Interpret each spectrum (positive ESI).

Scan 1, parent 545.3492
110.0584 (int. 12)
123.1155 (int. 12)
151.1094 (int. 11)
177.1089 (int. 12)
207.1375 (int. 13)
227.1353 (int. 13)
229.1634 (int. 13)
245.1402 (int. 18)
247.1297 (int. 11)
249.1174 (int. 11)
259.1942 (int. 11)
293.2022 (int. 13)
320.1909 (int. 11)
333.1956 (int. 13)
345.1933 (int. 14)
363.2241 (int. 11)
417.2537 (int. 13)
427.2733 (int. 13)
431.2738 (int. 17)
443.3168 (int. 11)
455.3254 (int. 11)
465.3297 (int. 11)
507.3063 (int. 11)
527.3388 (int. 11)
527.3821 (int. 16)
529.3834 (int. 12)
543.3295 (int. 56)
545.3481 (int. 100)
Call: Mass differences fit H2O to 527.3388. Elutes at 6.1 min.

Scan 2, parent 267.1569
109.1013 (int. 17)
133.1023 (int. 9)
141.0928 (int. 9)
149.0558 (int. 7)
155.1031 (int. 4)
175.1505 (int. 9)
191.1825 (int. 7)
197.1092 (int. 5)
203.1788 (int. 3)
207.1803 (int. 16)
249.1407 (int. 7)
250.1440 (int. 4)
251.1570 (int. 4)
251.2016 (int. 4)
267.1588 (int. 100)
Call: Ion formula probably C15H23O4+. A better scan would help confirm this. Elutes at 6.1 min.

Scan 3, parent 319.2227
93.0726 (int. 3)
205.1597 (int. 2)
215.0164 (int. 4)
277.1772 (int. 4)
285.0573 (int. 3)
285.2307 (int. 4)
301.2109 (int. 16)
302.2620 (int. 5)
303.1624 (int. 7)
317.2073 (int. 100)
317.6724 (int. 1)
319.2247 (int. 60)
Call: Ion formula probably C18H32NaO3+. A better scan would help confirm this. Elutes at 6.1 min.

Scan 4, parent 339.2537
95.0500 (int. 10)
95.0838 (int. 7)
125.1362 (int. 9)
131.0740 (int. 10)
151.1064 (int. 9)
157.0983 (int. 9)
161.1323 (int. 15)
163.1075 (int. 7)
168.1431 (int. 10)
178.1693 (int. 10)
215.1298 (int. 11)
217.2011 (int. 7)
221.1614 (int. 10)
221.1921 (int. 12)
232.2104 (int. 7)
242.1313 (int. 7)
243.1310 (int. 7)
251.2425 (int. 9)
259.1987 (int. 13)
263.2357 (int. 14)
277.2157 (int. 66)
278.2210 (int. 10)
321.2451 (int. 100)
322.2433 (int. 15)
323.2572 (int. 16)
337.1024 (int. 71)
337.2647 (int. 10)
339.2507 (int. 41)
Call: Ion formula probably C20H35O4+. Elutes at 6.3 min.

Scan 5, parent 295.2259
93.0683 (int. 4)
95.0839 (int. 4)
99.0792 (int. 14) [C6H11O+]
107.0454 (int. 3)
107.0865 (int. 3)
113.0970 (int. 6) [C7H13O+]
119.0887 (int. 4)
120.0862 (int. 3)
121.0977 (int. 4)
135.1133 (int. 9)
149.1387 (int. 5)
159.1152 (int. 5) [C12H15+]
167.1420 (int. 3)
171.1144 (int. 3)
179.1416 (int. 51) [C12H19O+]
180.1468 (int. 4)
189.1318 (int. 5)
191.1789 (int. 3)
202.1700 (int. 3)
203.1459 (int. 3)
221.1514 (int. 3)
235.1663 (int. 6)
259.2082 (int. 4)
277.2155 (int. 100) [C18H29O2+ (loss of H2O)]
278.2171 (int. 12)
279.2298 (int. 3)
293.2064 (int. 8)
295.2267 (int. 24) [precursor]
Call: C18H31O3+; most likely C18H30O3 as [M+H]+. No structure assigned. A better scan would help confirm this. Confidence 0.87. Elutes at 6.1 min.

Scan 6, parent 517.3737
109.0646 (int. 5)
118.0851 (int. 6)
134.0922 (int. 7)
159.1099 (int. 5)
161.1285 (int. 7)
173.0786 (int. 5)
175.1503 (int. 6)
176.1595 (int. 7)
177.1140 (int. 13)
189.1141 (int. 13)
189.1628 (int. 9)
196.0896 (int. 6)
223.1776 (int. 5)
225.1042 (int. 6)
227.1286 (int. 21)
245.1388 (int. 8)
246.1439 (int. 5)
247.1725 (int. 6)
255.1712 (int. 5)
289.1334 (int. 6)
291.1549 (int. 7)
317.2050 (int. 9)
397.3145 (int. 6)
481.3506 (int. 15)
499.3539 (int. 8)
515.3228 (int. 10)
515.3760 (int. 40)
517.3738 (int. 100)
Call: Mass differences fit 2 H2O to 481.3506. Fragments with one fitting formula: 118.0851 C5H12NO2+. Elutes at 6.3 min.

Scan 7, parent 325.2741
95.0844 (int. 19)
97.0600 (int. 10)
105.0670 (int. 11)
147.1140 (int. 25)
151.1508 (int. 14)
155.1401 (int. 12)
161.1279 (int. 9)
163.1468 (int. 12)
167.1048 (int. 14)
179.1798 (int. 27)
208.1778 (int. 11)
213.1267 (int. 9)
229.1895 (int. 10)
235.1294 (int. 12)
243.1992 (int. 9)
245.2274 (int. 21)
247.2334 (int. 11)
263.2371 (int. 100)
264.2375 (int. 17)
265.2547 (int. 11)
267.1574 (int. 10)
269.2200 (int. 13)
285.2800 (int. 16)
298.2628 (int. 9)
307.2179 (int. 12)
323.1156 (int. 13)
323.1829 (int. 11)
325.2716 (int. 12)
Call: Ion formula probably C20H37O3+. Elutes at 6.3 min.

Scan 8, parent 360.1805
97.1021 (int. 2)
105.0331 (int. 11) [C7H5O+]
106.0363 (int. 2)
111.1141 (int. 1)
137.0896 (int. 1)
140.0751 (int. 1)
151.1059 (int. 2)
163.0742 (int. 100) [C10H11O2+]
164.0762 (int. 12)
165.1284 (int. 2)
169.0835 (int. 1)
195.0972 (int. 1)
197.0038 (int. 1)
218.0697 (int. 1)
239.1633 (int. 2)
242.1087 (int. 1)
261.2130 (int. 1)
271.0578 (int. 1)
284.2418 (int. 1)
305.2472 (int. 1)
325.2459 (int. 2)
342.3023 (int. 2)
343.1624 (int. 3)
343.2003 (int. 1)
Call: Likely Di(propylene glycol) dibenzoate, CC(COCC(C)OC(=O)c1ccccc1)OC(=O)c1ccccc1 or a close isomer (C20H22O5, [M+NH4]+). Likely class: Benzene and substituted derivatives. A better scan would help confirm this. Confidence 0.79. Elutes at 6.0 min.
Chance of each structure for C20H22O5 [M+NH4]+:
- Di(propylene glycol) dibenzoate, CC(COCC(C)OC(=O)c1ccccc1)OC(=O)c1ccccc1, p=46%
- 2-(2-benzoyloxypropoxy)propyl benzoate, CC(COC(=O)c1ccccc1)OCC(C)OC(=O)c1ccccc1, p=19%
- 2-(1-benzoyloxypropan-2-yloxy)propyl benzoate, CC(COC(=O)c1ccccc1)OC(C)COC(=O)c1ccccc1, p=9%
- 3-(3-benzoyloxypropoxy)propyl benzoate, O=C(OCCCOCCCOC(=O)c1ccccc1)c1ccccc1, p=8%
- none of these, p=18%

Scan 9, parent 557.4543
95.0841 (int. 6) [C7H11+]
125.0938 (int. 4)
170.1111 (int. 2)
187.1470 (int. 3) [C14H19+]
227.1220 (int. 4)
233.1571 (int. 4)
233.2259 (int. 3) [C17H29+]
243.1579 (int. 3) [C13H23O4+]
247.1650 (int. 3)
256.2162 (int. 2)
259.1679 (int. 3) [C17H23O2+]
259.2420 (int. 3) [C19H31+]
277.2124 (int. 3)
279.2285 (int. 2)
280.2359 (int. 5)
299.2343 (int. 4) [C21H31O+]
313.2507 (int. 4) [C22H33O+]
317.2444 (int. 3) [C21H33O2+]
335.2926 (int. 2) [C22H39O2+]
349.2641 (int. 2)
359.2155 (int. 2)
373.3045 (int. 3)
521.4308 (int. 15) [C36H57O2+ (loss of 2 H2O)]
522.4390 (int. 6)
539.4456 (int. 22) [C36H59O3+ (loss of H2O)]
540.4422 (int. 8)
555.2945 (int. 3)
557.4551 (int. 100) [precursor]
Call: Ion formula probably C36H61O4+. Confidence 0.81. Elutes at 6.0 min.

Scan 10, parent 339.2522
91.0543 (int. 4) [C7H7+]
95.0525 (int. 9)
105.0322 (int. 5) [C7H5O+]
110.1051 (int. 5)
142.0931 (int. 4)
151.1119 (int. 5) [C10H15O+]
161.1294 (int. 6)
163.1553 (int. 4)
166.1247 (int. 5)
171.0950 (int. 4)
179.1459 (int. 5)
191.1391 (int. 4)
193.1237 (int. 5)
195.1368 (int. 5) [C12H19O2+]
201.1676 (int. 4)
215.1244 (int. 7)
222.2250 (int. 5)
231.2115 (int. 4) [C17H27+]
232.2109 (int. 4)
249.2183 (int. 8)
277.2170 (int. 64) [C18H29O2+ (loss of C2H6O2)]
278.2196 (int. 15)
279.2300 (int. 5) [C18H31O2+ (loss of C2H4O2)]
286.1284 (int. 5)
321.2417 (int. 100) [C20H33O3+ (loss of H2O)]
322.2449 (int. 19)
323.2582 (int. 7)
337.0954 (int. 5)
Call: C20H35O4+; most likely C20H34O4 as [M+H]+. No structure assigned. Confidence 0.81. Elutes at 6.2 min.

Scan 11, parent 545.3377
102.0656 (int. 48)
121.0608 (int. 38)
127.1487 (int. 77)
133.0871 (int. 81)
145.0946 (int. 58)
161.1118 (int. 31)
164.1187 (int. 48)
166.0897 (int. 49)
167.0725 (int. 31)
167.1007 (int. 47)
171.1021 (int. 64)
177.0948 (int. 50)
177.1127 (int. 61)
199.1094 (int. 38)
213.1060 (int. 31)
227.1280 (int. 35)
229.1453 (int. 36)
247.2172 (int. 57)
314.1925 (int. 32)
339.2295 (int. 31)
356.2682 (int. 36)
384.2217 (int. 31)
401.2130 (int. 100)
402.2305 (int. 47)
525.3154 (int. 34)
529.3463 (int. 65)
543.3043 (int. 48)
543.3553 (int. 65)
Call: Ion formula probably C25H53O10S+. A better scan would help confirm this. Elutes at 6.2 min.

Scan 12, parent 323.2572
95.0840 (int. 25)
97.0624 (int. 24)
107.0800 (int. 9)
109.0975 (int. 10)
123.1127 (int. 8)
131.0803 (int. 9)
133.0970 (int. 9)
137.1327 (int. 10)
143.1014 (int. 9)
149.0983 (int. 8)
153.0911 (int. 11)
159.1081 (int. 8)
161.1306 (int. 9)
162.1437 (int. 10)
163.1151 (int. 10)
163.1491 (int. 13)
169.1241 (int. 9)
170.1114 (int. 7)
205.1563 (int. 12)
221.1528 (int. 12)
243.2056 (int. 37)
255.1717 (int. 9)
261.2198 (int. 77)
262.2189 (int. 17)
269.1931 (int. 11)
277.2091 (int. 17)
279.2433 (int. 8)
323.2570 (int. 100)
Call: Probably FA 18:3 ester of ethylene glycol, C20H34O3, as [M+H]+. Elutes at 6.0 min.

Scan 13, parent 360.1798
105.0324 (int. 12) [C7H5O+]
163.0750 (int. 100) [C10H11O2+]
164.0780 (int. 15)
343.1533 (int. 1)
Call: Tentatively Di(propylene glycol) dibenzoate, CC(COCC(C)OC(=O)c1ccccc1)OC(=O)c1ccccc1 (C20H22O5, [M+NH4]+). Likely class: Benzene and substituted derivatives. Confidence 0.63. Elutes at 6.1 min.
Chance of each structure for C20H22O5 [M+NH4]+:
- Di(propylene glycol) dibenzoate, CC(COCC(C)OC(=O)c1ccccc1)OC(=O)c1ccccc1, p=63%
- 2-(2-benzoyloxypropoxy)propyl benzoate, CC(COC(=O)c1ccccc1)OCC(C)OC(=O)c1ccccc1, p=14%
- 2-(1-benzoyloxypropan-2-yloxy)propyl benzoate, CC(COC(=O)c1ccccc1)OC(C)COC(=O)c1ccccc1, p=6%
- 3-(3-benzoyloxypropoxy)propyl benzoate, O=C(OCCCOCCCOC(=O)c1ccccc1)c1ccccc1, p=4%
- none of these, p=13%

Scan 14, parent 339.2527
95.0858 (int. 6) [C7H11+]
105.0691 (int. 6) [C8H9+]
131.0838 (int. 5)
160.1249 (int. 6)
163.0747 (int. 11) [C10H11O2+]
163.1108 (int. 8) [C11H15O+]
180.1394 (int. 6)
183.0778 (int. 4)
189.1117 (int. 6) [C9H17O4+]
198.1237 (int. 6)
207.1479 (int. 4)
213.1601 (int. 5)
215.1329 (int. 5)
221.1537 (int. 4) [C14H21O2+]
226.1692 (int. 5)
231.1771 (int. 6)
231.2232 (int. 4)
233.2314 (int. 6)
277.2150 (int. 46) [C18H29O2+ (loss of C2H6O2)]
278.2179 (int. 17)
279.2267 (int. 6)
301.2766 (int. 4)
321.2423 (int. 100) [C20H33O3+ (loss of H2O)]
322.2410 (int. 11)
323.2546 (int. 6)
337.1047 (int. 8)
337.2262 (int. 8)
339.2523 (int. 8) [precursor]
Call: C20H35O4+; most likely C20H34O4 as [M+H]+. No structure assigned. Confidence 0.77. Elutes at 6.2 min.

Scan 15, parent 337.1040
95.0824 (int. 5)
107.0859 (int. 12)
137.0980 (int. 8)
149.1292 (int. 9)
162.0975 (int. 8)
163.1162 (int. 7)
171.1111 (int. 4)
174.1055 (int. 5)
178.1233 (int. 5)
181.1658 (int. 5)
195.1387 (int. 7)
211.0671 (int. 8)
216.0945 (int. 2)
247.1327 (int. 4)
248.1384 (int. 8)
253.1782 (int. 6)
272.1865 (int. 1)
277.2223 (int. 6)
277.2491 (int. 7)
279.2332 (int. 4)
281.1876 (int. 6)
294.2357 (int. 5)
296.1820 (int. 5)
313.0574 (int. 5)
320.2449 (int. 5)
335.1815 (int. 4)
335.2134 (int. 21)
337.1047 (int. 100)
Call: Ion formula C18H18NaO5+; adduct and structure open. This ion alone may not settle the call. Elutes at 6.1 min.

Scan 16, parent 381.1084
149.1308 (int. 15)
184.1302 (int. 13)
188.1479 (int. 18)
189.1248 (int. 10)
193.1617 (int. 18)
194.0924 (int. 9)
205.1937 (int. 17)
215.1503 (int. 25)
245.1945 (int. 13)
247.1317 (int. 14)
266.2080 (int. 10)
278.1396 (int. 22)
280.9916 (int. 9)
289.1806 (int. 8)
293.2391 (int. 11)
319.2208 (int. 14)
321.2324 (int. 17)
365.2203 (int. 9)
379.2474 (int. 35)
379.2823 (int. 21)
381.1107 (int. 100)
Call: Ion formula probably C20H22KO5+. This ion alone may not settle the call. Much of the strong signal is not assigned to this ion. Elutes at 6.2 min.

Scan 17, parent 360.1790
105.0339 (int. 17) [C7H5O+]
135.1152 (int. 4)
151.1102 (int. 3)
161.1284 (int. 3)
163.0750 (int. 100) [C10H11O2+]
164.0805 (int. 18)
165.0961 (int. 4)
171.1323 (int. 4)
175.0711 (int. 4)
176.0698 (int. 3)
177.0931 (int. 2)
201.1610 (int. 4)
229.1553 (int. 2)
239.1650 (int. 3)
244.1305 (int. 3)
245.2210 (int. 3)
251.1241 (int. 3)
261.2170 (int. 7)
279.2676 (int. 3)
283.2217 (int. 3)
301.1171 (int. 3)
342.2950 (int. 4)
343.1516 (int. 5) [C20H23O5+ (loss of NH3)]
343.2262 (int. 3)
343.3127 (int. 4)
344.1551 (int. 3)
358.2538 (int. 4)
358.2996 (int. 3)
Call: Likely Di(propylene glycol) dibenzoate, CC(COCC(C)OC(=O)c1ccccc1)OC(=O)c1ccccc1 or a close isomer (C20H22O5, [M+NH4]+). Confidence 0.73. Elutes at 6.0 min.
Chance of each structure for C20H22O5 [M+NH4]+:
- Di(propylene glycol) dibenzoate, CC(COCC(C)OC(=O)c1ccccc1)OC(=O)c1ccccc1, p=38%
- 2-(2-benzoyloxypropoxy)propyl benzoate, CC(COC(=O)c1ccccc1)OCC(C)OC(=O)c1ccccc1, p=19%
- 2-(1-benzoyloxypropan-2-yloxy)propyl benzoate, CC(COC(=O)c1ccccc1)OC(C)COC(=O)c1ccccc1, p=9%
- 3-(3-benzoyloxypropoxy)propyl benzoate, O=C(OCCCOCCCOC(=O)c1ccccc1)c1ccccc1, p=6%
- none of these, p=28%

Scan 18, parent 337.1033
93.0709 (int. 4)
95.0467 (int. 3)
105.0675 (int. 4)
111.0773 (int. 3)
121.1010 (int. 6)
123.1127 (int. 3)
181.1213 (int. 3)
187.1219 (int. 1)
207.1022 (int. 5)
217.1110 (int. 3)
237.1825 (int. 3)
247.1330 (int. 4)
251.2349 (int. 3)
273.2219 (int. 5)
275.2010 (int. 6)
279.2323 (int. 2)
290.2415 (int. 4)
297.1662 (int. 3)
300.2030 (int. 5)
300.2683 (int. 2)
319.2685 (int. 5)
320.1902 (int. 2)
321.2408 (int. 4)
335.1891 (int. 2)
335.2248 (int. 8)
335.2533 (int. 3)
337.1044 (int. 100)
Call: Ion formula C18H18NaO5+; adduct and structure open. This ion alone may not settle the call. Elutes at 6.0 min.

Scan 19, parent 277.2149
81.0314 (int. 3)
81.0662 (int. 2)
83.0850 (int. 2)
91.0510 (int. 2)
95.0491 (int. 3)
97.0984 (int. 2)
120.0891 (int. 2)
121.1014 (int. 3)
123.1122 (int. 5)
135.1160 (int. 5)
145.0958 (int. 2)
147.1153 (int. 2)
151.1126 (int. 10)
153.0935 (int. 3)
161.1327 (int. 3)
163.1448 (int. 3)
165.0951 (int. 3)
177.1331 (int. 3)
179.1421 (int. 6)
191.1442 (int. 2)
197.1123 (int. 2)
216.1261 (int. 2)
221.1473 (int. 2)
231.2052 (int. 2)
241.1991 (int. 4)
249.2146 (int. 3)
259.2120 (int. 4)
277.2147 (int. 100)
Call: Ion formula probably C18H29O2+. Elutes at 6.1 min.

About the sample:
Mass spectrometer: maXis
Study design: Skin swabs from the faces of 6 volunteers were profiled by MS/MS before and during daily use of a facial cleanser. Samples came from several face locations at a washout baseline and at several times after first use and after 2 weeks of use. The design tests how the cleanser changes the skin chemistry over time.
Run type: blank
Project: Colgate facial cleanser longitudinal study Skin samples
